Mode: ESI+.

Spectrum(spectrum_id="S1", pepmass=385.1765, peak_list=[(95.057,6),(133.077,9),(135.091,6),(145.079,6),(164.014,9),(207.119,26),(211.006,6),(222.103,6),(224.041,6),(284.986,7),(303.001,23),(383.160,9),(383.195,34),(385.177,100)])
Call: Tentative composition C21H25N2O5+. Another ion of the same compound would help confirm this. tR 2.9 min.

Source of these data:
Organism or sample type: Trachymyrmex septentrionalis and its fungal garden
Instrument: impact HD
Sample: material: fungus garden; extract: dichloromethane:methanol 2:1; latitude and longitude as deposited: 35.86 N, 78.76 W
Dataset: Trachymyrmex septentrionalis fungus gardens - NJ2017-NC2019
